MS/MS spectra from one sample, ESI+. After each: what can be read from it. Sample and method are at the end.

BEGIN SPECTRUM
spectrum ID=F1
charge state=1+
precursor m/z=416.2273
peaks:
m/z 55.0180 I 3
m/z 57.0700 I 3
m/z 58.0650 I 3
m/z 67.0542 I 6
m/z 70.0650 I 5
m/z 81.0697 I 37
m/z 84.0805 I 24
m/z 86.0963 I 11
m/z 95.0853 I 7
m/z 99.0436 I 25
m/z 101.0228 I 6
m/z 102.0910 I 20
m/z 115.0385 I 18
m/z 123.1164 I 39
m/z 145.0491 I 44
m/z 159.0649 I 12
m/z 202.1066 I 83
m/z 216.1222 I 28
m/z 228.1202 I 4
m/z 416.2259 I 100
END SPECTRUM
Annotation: Likely formula C20H33NO8 ([M+H]+, ion C20H34NO8+). (p = 0.80). Retention time: 4.0 min.
Peak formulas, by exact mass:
- 67.0542 = C5H7+
- 70.0650 = C4H8N+
- 81.0697 = C6H9+
- 84.0805 = C5H10N+
- 86.0963 = C5H12N+
- 95.0853 = C7H11+
- 99.0436 = C5H7O2+
- 101.0228 = C4H5O3+
- 102.0910 = C5H12NO+
- 115.0385 = C5H7O3+
- 123.1164 = C9H15+
- 145.0491 = C6H9O4+
- 159.0649 = C7H11O4+
- 202.1066 = C9H16NO4+
- 216.1222 = C10H18NO4+
- 416.2259 = C20H34NO8+ precursor
Chance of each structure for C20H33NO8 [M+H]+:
- 0.18 COC(=O)CCC(=O)OC1CC(C)(C)N(CCOC(=O)CCC(=O)O)C(C)(C)C1 (in silico)
- 0.82 none of these

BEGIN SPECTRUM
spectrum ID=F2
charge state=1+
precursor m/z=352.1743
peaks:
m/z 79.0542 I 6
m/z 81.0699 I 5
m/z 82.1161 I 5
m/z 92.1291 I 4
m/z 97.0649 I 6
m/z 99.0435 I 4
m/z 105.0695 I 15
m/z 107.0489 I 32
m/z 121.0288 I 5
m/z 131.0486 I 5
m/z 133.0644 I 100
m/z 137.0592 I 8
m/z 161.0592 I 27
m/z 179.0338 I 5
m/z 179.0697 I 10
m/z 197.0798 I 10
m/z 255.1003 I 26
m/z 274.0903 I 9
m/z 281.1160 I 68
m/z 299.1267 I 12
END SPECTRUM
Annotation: Likely formula C18H22O6 ([M+NH4]+, ion C18H26NO6+). (p = 0.85). Retention time: 4.0 min.
Peak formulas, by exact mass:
- 79.0542 = C6H7+
- 81.0699 = C6H9+
- 97.0649 = C6H9O+
- 99.0435 = C5H7O2+
- 105.0695 = C8H9+
- 107.0489 = C7H7O+
- 121.0288 = C7H5O2+
- 131.0486 = C9H7O+
- 133.0644 = C9H9O+
- 137.0592 = C8H9O2+
- 161.0592 = C10H9O2+
- 179.0338 = C9H7O4+
- 179.0697 = C10H11O3+
- 197.0798 = C10H13O4+
- 255.1003 = C16H15O3+ (loss of C2H11NO3)
- 281.1160 = C18H17O3+ (loss of H9NO3)
- 299.1267 = C18H19O4+ (loss of 2 H2O + NH3)

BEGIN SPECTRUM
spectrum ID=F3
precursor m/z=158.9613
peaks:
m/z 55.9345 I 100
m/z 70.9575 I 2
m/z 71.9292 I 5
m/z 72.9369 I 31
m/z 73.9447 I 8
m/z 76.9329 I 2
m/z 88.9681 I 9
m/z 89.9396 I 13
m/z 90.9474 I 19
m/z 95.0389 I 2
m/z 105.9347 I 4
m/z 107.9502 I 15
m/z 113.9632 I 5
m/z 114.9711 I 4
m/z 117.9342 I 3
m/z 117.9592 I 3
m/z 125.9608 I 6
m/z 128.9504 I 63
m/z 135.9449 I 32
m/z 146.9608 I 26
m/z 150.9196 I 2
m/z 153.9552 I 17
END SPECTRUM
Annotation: Likely inorganic or metal-containing ion. (p = 0.80). Retention time: 4.0 min.

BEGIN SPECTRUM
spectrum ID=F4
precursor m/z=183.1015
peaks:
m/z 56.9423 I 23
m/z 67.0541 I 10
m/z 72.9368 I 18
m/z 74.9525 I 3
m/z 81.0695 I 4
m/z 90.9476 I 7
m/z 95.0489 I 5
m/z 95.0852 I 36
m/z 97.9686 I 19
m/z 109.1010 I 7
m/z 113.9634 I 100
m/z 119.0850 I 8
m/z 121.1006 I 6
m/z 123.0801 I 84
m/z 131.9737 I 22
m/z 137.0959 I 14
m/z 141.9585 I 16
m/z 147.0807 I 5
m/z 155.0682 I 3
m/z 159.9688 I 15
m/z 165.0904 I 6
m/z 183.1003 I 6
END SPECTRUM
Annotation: Likely formula C10H14O3 ([M+H]+, ion C10H15O3+). Some main peaks are unassigned, so the spectrum may be mixed. Retention time: 4.0 min.

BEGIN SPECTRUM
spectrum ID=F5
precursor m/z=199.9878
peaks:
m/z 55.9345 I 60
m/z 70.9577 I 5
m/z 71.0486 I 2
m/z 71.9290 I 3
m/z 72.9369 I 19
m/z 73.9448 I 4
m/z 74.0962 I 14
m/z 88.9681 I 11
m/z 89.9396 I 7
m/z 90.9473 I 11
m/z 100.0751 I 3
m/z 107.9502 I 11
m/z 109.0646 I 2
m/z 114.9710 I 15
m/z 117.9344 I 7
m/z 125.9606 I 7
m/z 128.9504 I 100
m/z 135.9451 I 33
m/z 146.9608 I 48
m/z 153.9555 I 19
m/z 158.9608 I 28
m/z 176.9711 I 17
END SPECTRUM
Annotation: Likely inorganic or metal-containing ion. (p = 0.80). Retention time: 4.0 min.

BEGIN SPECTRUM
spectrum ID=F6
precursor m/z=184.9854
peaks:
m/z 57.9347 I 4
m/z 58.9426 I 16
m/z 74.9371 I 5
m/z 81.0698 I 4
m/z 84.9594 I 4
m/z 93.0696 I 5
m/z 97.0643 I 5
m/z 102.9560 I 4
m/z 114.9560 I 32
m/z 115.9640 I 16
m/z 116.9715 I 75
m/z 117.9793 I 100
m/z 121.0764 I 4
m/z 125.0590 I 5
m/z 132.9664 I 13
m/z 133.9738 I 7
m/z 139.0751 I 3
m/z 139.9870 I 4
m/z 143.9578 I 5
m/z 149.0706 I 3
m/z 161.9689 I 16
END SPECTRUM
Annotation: Likely inorganic or metal-containing ion. (p = 0.80). Retention time: 4.0 min.

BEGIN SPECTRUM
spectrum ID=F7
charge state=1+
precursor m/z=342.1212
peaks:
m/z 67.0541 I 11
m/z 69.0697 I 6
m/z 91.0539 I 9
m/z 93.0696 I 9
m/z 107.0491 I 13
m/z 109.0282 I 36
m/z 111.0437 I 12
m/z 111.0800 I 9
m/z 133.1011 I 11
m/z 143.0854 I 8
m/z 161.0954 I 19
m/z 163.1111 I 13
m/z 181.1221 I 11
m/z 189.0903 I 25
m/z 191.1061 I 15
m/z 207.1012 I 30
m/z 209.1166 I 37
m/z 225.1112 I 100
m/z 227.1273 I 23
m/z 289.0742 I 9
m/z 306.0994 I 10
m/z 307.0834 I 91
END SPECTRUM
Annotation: Ion formula probably C12H24NO8S+. Some main peaks are unassigned, so the spectrum may be mixed. Retention time: 4.0 min.

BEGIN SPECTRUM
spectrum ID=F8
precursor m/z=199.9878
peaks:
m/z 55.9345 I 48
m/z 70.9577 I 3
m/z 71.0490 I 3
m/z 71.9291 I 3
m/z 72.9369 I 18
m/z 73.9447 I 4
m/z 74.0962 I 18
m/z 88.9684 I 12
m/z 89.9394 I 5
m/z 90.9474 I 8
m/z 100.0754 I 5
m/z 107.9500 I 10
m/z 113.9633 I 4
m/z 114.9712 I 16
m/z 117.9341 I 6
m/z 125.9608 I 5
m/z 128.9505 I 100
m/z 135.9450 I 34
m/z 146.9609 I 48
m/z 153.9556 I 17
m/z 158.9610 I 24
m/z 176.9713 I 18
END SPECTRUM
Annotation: Likely inorganic or metal-containing ion. (p = 0.80). Retention time: 4.1 min.

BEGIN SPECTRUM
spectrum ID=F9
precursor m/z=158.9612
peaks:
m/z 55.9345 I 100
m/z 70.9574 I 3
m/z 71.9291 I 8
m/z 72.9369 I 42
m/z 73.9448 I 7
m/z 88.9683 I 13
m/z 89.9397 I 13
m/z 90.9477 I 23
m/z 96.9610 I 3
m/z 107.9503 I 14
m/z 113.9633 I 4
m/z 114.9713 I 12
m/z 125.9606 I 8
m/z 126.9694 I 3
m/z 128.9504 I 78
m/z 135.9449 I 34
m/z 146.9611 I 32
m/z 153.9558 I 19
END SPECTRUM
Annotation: Likely inorganic or metal-containing ion. (p = 0.80). Retention time: 4.1 min.

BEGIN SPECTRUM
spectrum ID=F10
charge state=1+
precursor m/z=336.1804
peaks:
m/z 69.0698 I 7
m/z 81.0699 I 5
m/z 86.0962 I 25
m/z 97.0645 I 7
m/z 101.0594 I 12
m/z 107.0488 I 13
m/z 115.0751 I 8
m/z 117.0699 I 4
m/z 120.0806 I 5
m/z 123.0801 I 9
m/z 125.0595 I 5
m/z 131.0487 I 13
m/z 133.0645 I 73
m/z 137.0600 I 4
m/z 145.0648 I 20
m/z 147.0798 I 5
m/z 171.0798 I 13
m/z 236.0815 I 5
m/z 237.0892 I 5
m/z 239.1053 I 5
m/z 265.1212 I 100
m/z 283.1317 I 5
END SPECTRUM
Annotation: Composition C18H26NO5+; not identified further. This scan alone may not settle the call. (p = 0.97). Retention time: 4.1 min.
Peak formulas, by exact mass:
- 69.0698 = C5H9+
- 81.0699 = C6H9+
- 97.0645 = C6H9O+
- 101.0594 = C5H9O2+
- 107.0488 = C7H7O+
- 115.0751 = C6H11O2+
- 123.0801 = C8H11O+
- 125.0595 = C7H9O2+
- 131.0487 = C9H7O+
- 133.0645 = C9H9O+
- 145.0648 = C10H9O+
- 147.0798 = C10H11O+
- 171.0798 = C12H11O+
- 237.0892 = C16H13O2+ (loss of C2H13NO3)
- 239.1053 = C16H15O2+ (loss of C2H11NO3)
- 265.1212 = C18H17O2+ (loss of H9NO3)
- 283.1317 = C18H19O3+ (loss of 2 H2O + NH3)

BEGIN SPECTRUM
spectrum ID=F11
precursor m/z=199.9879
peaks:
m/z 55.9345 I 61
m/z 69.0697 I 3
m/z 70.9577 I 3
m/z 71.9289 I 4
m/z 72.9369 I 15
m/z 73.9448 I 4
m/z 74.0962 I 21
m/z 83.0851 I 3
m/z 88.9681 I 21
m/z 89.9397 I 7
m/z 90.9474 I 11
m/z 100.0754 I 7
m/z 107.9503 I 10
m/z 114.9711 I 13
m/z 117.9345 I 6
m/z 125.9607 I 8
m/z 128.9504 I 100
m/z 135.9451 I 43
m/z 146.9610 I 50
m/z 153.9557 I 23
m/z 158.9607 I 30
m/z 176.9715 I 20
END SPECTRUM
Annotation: Likely inorganic or metal-containing ion. (p = 0.80). Retention time: 4.1 min.

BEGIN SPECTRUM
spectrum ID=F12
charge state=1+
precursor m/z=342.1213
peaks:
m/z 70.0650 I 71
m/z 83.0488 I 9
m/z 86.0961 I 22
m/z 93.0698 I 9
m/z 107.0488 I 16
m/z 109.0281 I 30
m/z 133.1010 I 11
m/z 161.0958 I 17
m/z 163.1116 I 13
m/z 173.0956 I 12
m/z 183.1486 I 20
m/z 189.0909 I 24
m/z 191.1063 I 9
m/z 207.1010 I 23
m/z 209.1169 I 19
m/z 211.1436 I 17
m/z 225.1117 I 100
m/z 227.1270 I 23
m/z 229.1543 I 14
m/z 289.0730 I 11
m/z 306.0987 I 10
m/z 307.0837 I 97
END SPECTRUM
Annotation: Ion formula probably C12H24NO8S+. (p = 0.59). Retention time: 4.2 min.
Peak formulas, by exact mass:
- 83.0488 = C5H7O+
- 93.0698 = C7H9+
- 107.0488 = C7H7O+
- 109.0281 = C6H5O2+
- 133.1010 = C10H13+
- 161.0958 = C11H13O+
- 163.1116 = C11H15O+
- 173.0956 = C12H13O+
- 289.0730 = C12H17O6S+ (loss of 2 H2O + NH3)
- 306.0987 = C12H20NO6S+ (loss of 2 H2O)
- 307.0837 = C12H19O7S+ (loss of H2O + NH3)

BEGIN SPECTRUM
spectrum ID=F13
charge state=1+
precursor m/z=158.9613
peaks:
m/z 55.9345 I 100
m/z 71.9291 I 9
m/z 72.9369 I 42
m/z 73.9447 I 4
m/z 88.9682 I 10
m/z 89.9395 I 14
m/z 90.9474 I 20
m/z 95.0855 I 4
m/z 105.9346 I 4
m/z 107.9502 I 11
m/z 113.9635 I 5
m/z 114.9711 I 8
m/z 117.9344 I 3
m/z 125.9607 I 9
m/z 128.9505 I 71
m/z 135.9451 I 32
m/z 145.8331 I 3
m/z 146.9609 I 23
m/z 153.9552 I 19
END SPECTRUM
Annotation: Likely inorganic or metal-containing ion. (p = 0.80). Retention time: 4.2 min.

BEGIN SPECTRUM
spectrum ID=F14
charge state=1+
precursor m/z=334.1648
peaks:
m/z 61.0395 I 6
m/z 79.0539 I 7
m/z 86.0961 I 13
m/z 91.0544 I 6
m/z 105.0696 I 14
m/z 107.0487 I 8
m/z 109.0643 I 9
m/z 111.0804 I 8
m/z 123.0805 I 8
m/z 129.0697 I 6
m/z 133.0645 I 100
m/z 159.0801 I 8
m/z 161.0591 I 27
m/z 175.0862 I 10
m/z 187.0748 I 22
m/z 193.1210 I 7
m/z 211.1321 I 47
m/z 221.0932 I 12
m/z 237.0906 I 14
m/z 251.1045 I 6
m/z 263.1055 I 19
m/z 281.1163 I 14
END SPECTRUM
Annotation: Ion formula probably C18H24NO5+. (p = 0.60). Retention time: 4.2 min.
Peak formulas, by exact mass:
- 79.0539 = C6H7+
- 91.0544 = C7H7+
- 105.0696 = C8H9+
- 107.0487 = C7H7O+
- 109.0643 = C7H9O+
- 111.0804 = C7H11O+
- 123.0805 = C8H11O+
- 129.0697 = C10H9+
- 133.0645 = C9H9O+
- 159.0801 = C11H11O+
- 161.0591 = C10H9O2+
- 187.0748 = C12H11O2+
- 193.1210 = C12H17O2+
- 211.1321 = C12H19O3+
- 237.0906 = C16H13O2+ (loss of C2H11NO3)
- 251.1045 = C17H15O2+ (loss of CH9NO3)
- 263.1055 = C18H15O2+ (loss of H9NO3)
- 281.1163 = C18H17O3+ (loss of 2 H2O + NH3)

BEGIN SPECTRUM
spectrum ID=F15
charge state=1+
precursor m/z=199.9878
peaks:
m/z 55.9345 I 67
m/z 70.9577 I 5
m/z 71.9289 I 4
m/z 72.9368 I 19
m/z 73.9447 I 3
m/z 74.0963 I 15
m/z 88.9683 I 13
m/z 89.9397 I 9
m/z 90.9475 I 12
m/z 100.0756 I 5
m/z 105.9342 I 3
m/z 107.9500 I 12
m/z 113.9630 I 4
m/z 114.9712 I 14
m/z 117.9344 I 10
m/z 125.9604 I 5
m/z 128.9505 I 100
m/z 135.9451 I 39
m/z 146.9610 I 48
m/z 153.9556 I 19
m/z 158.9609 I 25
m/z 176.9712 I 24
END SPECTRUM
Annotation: Likely inorganic or metal-containing ion. (p = 0.80). Retention time: 4.2 min.

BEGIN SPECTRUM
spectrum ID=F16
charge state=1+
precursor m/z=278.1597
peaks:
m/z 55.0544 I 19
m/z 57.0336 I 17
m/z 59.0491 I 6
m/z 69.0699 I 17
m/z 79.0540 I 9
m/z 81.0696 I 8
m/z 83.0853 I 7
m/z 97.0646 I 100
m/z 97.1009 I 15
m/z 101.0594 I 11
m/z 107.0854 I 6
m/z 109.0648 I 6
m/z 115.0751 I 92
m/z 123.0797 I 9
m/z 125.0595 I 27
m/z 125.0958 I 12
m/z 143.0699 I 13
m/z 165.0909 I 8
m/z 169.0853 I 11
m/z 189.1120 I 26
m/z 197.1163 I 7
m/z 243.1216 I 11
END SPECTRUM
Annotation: Likely formula C12H20O6 ([M+NH4]+, ion C12H24NO6+). (p = 0.88). Retention time: 4.2 min.
Peak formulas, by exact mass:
- 55.0544 = C4H7+
- 57.0336 = C3H5O+
- 59.0491 = C3H7O+
- 69.0699 = C5H9+
- 79.0540 = C6H7+
- 81.0696 = C6H9+
- 83.0853 = C6H11+
- 97.0646 = C6H9O+
- 97.1009 = C7H13+
- 101.0594 = C5H9O2+
- 107.0854 = C8H11+
- 109.0648 = C7H9O+
- 115.0751 = C6H11O2+
- 123.0797 = C8H11O+
- 125.0595 = C7H9O2+
- 125.0958 = C8H13O+
- 143.0699 = C7H11O3+
- 165.0909 = C10H13O2+
- 169.0853 = C9H13O3+
- 189.1120 = C9H17O4+ (loss of C3H7NO2)
- 197.1163 = C11H17O3+ (loss of CH7NO3)
- 243.1216 = C12H19O5+ (loss of H2O + NH3)

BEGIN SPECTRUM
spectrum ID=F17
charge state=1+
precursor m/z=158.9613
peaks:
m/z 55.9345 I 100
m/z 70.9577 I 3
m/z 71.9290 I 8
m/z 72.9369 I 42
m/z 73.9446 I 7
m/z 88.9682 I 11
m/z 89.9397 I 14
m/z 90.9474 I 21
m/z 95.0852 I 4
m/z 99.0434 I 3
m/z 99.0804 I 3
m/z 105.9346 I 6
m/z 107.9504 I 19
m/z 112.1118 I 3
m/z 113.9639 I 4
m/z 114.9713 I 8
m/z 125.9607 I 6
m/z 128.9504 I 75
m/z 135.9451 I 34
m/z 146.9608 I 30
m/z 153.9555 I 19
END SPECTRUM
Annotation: Likely inorganic or metal-containing ion. (p = 0.80). Retention time: 4.2 min.

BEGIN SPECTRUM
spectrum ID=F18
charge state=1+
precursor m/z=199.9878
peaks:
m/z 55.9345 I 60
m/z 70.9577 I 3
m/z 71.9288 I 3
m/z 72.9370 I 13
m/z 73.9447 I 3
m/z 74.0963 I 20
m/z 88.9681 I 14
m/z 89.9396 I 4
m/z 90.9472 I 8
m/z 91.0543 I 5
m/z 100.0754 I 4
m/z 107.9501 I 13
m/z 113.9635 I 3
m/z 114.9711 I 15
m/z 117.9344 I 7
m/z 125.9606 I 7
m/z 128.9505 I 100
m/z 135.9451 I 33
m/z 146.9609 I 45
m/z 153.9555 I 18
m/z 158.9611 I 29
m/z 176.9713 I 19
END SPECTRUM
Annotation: Likely inorganic or metal-containing ion. (p = 0.80). Retention time: 4.3 min.

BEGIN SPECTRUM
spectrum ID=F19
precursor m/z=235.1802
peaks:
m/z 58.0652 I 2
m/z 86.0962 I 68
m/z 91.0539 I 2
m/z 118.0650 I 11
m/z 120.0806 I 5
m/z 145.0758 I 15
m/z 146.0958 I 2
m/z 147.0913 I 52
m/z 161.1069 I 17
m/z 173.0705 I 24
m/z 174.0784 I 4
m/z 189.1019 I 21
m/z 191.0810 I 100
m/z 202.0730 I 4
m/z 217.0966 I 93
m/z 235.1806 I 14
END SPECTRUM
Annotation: Likely formula C14H22N2O ([M+H]+, ion C14H23N2O+). Retention time: 4.3 min.

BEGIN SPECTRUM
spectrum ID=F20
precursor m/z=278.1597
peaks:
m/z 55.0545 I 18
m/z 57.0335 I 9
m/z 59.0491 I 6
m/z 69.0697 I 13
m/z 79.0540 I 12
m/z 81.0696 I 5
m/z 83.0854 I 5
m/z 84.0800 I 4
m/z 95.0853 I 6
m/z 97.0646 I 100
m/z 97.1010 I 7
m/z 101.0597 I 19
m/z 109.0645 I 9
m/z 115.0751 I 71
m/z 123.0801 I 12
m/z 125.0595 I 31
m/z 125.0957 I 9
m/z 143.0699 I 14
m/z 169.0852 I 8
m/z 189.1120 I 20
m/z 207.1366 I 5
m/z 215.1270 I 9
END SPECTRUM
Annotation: Likely formula C12H20O6 ([M+NH4]+, ion C12H24NO6+). (p = 0.88). Retention time: 4.3 min.
Peak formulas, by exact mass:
- 55.0545 = C4H7+
- 57.0335 = C3H5O+
- 59.0491 = C3H7O+
- 69.0697 = C5H9+
- 79.0540 = C6H7+
- 81.0696 = C6H9+
- 83.0854 = C6H11+
- 95.0853 = C7H11+
- 97.0646 = C6H9O+
- 97.1010 = C7H13+
- 101.0597 = C5H9O2+
- 109.0645 = C7H9O+
- 115.0751 = C6H11O2+
- 123.0801 = C8H11O+
- 125.0595 = C7H9O2+
- 125.0957 = C8H13O+
- 143.0699 = C7H11O3+
- 169.0852 = C9H13O3+
- 189.1120 = C9H17O4+ (loss of C3H7NO2)
- 215.1270 = C11H19O4+ (loss of CH5NO2)

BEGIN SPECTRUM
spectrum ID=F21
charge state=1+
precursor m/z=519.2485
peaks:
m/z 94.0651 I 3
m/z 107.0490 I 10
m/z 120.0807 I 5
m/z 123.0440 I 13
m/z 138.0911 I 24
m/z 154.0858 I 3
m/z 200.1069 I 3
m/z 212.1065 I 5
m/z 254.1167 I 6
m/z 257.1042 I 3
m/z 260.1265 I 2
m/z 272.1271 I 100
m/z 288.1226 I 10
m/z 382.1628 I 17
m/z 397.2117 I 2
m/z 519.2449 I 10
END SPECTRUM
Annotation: Ion formula probably C30H35N2O6+. (p = 0.66). Retention time: 4.3 min.
Peak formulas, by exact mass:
- 107.0490 = C7H7O+
- 120.0807 = C8H10N+
- 123.0440 = C7H7O2+
- 138.0911 = C8H12NO+
- 212.1065 = C14H14NO+
- 254.1167 = C16H16NO2+
- 272.1271 = C16H18NO3+
- 288.1226 = C16H18NO4+
- 382.1628 = C22H24NO5+
- 519.2449 = C30H35N2O6+ precursor

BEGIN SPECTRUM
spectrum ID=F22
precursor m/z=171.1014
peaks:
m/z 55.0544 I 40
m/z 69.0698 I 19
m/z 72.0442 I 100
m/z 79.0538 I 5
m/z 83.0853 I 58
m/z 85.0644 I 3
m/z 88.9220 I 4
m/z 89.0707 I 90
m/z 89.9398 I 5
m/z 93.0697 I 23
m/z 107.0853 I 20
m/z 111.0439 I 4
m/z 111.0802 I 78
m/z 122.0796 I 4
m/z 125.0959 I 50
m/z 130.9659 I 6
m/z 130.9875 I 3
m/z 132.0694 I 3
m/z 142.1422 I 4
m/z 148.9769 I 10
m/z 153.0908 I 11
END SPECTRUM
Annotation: Likely formula C9H14O3 ([M+H]+, ion C9H15O3+). (p = 0.83). Retention time: 4.3 min.
Peak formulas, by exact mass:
- 55.0544 = C4H7+
- 69.0698 = C5H9+
- 79.0538 = C6H7+ (loss of C3H8O3)
- 83.0853 = C6H11+ (loss of C3H4O3)
- 93.0697 = C7H9+ (loss of C2H6O3)
- 107.0853 = C8H11+ (loss of CH2O2 + H2O)
- 111.0802 = C7H11O+ (loss of C2H4O2)
- 125.0959 = C8H13O+ (loss of CH2O2)
- 153.0908 = C9H13O2+ (loss of H2O)

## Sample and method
Organism: Mus musculus
Acquired on: Q Exactive
Dataset: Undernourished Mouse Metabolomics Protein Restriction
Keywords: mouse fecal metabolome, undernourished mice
